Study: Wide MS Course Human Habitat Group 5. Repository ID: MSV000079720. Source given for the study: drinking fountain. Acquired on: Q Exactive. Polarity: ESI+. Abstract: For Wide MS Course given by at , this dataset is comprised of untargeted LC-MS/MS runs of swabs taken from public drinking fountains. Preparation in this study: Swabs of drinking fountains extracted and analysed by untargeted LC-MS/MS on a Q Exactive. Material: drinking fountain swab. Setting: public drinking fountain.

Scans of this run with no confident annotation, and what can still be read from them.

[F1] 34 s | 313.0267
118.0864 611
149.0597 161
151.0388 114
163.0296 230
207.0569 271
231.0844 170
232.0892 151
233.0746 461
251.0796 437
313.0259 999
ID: No confident formula. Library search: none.

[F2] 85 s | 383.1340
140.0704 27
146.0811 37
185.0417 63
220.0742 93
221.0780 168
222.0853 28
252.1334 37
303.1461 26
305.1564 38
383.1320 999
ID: Low-mass fragments fit 146.0811 C6H12NO3+, 140.0704 C7H10NO2+. No confident formula. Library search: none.

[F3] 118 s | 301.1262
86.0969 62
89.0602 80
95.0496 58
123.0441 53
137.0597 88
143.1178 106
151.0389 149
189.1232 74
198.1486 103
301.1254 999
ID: Low-mass fragments fit 143.1178 C7H15N2O+, 123.0441 C7H7O2+, 95.0496 C6H7O+, 89.0602 C4H9O2+, 86.0969 C5H12N+. No confident formula. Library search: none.

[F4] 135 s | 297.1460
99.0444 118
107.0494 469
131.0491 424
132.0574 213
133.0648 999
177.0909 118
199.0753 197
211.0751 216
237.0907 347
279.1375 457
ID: Low-mass fragments fit 107.0494 C7H7O+, 99.0444 C5H7O2+. No confident formula. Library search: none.

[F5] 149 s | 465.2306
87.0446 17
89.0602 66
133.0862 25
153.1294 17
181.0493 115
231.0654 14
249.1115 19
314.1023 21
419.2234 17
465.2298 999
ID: Ion C19H38NaO11+, likely [M+Na]+ of C19H38O11; structure open. Likely class: Carboxylic acids and derivatives. This ion alone may not settle the call.

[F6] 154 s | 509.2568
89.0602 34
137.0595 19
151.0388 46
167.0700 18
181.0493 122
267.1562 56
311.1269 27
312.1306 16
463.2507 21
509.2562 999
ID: Losses from the precursor: CH2O2 to 463.2507. Low-mass fragments fit 89.0602 C4H9O2+. No confident formula. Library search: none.

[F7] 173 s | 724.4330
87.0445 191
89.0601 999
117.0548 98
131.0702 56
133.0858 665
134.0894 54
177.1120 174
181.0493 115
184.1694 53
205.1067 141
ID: Ion C31H66NO17+, likely [M+NH4]+ of C31H62O17; structure open. Likely class: Carboxylic acids and derivatives.
Chance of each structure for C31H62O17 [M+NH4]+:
- O=C(O)CCOCCOCCOCCOCCOCCOCCOCCOCCOCCOCCOCCOCCOCCOCCO (0.30)
- COC(=O)COCCOCCOCCOCCOCCOCCOCCOCCOCCOCCOCCOCCOCCOCCO (0.19)
- other (0.51)

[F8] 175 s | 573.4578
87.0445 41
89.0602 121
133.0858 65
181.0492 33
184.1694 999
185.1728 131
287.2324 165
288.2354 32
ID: Tentative composition C30H61N4O6+. This ion alone may not settle the call.

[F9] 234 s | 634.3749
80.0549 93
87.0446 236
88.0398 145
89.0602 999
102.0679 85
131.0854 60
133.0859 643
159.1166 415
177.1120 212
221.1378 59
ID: Low-mass fragments fit 159.1166 C12H15+, 131.0854 C10H11+, 89.0602 C4H9O2+, 88.0398 C3H6NO2+, 87.0446 C4H7O2+. No confident formula. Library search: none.

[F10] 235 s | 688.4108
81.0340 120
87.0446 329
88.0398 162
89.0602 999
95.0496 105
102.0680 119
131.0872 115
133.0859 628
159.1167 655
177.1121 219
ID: Low-mass fragments fit 159.1167 C12H15+, 89.0602 C4H9O2+, 88.0398 C3H6NO2+, 87.0446 C4H7O2+, 81.0340 C5H5O+. No confident formula. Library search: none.

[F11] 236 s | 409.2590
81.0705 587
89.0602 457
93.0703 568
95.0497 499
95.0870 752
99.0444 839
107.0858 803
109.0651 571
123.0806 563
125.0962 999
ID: Low-mass fragments fit 125.0962 C8H13O+, 109.0651 C7H9O+, 107.0858 C8H11+, 99.0444 C5H7O2+, 81.0705 C6H9+. Formula candidates: C23H37O6+, score 0.46. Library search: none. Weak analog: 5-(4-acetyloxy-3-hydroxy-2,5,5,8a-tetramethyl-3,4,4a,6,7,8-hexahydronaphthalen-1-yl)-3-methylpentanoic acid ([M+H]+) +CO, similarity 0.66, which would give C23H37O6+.

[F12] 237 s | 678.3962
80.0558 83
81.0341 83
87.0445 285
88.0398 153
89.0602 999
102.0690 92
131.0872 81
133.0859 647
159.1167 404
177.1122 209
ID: Low-mass fragments fit 159.1167 C12H15+, 89.0602 C4H9O2+, 88.0398 C3H6NO2+, 87.0445 C4H7O2+, 81.0341 C5H5O+. No confident formula. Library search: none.

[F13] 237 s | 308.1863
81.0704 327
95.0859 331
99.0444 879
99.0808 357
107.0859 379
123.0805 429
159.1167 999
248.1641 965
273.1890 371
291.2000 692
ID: Tentative composition C17H26NO4+. This ion alone may not settle the call.

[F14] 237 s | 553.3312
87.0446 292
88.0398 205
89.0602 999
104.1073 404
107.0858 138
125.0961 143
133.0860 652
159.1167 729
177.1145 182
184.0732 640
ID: Low-mass fragments fit 159.1167 C12H15+, 104.1073 C5H14NO+, 89.0602 C4H9O2+, 88.0398 C3H6NO2+, 87.0446 C4H7O2+. No confident formula. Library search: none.

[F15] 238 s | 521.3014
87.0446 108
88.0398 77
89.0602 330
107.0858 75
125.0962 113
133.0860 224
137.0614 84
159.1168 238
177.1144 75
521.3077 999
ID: Low-mass fragments fit 159.1168 C12H15+, 125.0962 C8H13O+, 89.0602 C4H9O2+, 88.0398 C3H6NO2+, 87.0446 C4H7O2+. No confident formula. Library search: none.

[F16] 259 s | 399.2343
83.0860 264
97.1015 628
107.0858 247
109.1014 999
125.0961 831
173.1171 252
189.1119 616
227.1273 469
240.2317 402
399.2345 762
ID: Low-mass fragments fit 173.1171 C9H17O3+, 125.0961 C8H13O+, 109.1014 C8H13+, 97.1015 C7H13+, 83.0860 C6H11+. Formula candidates: C19H36NaO7+, score 0.11. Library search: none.

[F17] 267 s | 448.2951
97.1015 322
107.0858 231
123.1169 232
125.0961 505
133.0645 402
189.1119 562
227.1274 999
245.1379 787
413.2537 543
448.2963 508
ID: Low-mass fragments fit 125.0961 C8H13O+, 123.1169 C9H15+, 107.0858 C8H11+, 97.1015 C7H13+. No confident formula. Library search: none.

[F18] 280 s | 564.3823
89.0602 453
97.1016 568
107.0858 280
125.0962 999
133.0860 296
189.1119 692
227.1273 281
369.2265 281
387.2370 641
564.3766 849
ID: Low-mass fragments fit 125.0962 C8H13O+, 107.0858 C8H11+, 97.1016 C7H13+, 89.0602 C4H9O2+. No confident formula. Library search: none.

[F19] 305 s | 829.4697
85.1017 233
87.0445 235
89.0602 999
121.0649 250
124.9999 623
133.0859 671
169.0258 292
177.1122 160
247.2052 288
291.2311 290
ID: Tentative composition C39H74O16P+. This ion alone may not settle the call.

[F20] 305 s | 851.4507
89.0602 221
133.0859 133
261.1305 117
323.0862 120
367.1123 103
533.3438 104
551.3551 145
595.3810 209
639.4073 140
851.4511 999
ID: Tentative composition C39H73NaO16P+. This ion alone may not settle the call.

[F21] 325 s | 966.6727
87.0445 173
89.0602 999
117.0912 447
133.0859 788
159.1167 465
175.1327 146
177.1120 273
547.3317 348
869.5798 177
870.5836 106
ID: Low-mass fragments fit 159.1167 C12H15+, 117.0912 C6H13O2+, 89.0602 C4H9O2+, 87.0445 C4H7O2+. No confident formula. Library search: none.

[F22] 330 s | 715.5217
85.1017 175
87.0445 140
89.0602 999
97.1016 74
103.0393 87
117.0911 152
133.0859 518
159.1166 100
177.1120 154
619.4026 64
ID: Ion C36H75O13+, likely [M+H]+ of C36H74O13; structure open. A better scan would help confirm this.
Chance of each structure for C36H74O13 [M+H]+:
- CCCCCCCCCCCCOCCOCCOCCOCCOCCOCCOCCOCCOCCOCCOCCOCCO (0.30)
- other (0.70)

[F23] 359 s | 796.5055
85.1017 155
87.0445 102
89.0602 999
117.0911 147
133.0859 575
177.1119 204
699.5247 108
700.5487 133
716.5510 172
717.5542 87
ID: Losses from the precursor: SO3 to 716.5510. Tentatively CCCCCCCCCCCCCCOCCOCCOCCOCCOCCOCCOCCOCCOCCOCCOCCOS(=O)(=O)O or a related isomer (C36H74O15S, [M+NH4]+).
Chance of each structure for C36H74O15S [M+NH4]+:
- CCCCCCCCCCCCCCOCCOCCOCCOCCOCCOCCOCCOCCOCCOCCOCCOS(=O)(=O)O (0.56)
- other (0.44)

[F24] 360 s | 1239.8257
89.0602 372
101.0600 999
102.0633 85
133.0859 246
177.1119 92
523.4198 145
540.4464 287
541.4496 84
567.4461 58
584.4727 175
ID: Low-mass fragments fit 101.0600 C5H9O2+, 89.0602 C4H9O2+. No confident formula. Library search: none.

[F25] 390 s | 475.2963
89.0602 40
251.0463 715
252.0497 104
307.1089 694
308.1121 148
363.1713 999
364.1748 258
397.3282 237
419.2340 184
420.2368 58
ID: Losses from the precursor: C4H8 to 419.2340. Ion C28H44O4P+, likely [M+H]+ of C28H43O4P; structure open.
Chance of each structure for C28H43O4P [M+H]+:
- bis(2,4-ditert-butylphenyl) hydrogen phosphate, CC(C)(C)c1ccc(OP(=O)(O)Oc2ccc(C(C)(C)C)cc2C(C)(C)C)c(C(C)(C)C)c1 (0.30)
- bis(2,6-ditert-butylphenyl) hydrogen phosphate, CC(C)(C)c1cccc(C(C)(C)C)c1OP(=O)(O)Oc1c(C(C)(C)C)cccc1C(C)(C)C (0.07)
- CC(C)(C)CC(C)(C)c1ccc(OP(=O)(O)Oc2ccc(C(C)(C)CC(C)(C)C)cc2)cc1 (0.04)
- bis(3,5-ditert-butylphenyl) hydrogen phosphate, CC(C)(C)c1cc(OP(=O)(O)Oc2cc(C(C)(C)C)cc(C(C)(C)C)c2)cc(C(C)(C)C)c1 (0.03)
- other (0.56)

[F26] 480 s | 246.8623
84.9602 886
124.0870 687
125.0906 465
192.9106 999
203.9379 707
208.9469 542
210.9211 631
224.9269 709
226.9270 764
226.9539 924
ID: Likely inorganic or metal-containing ion.
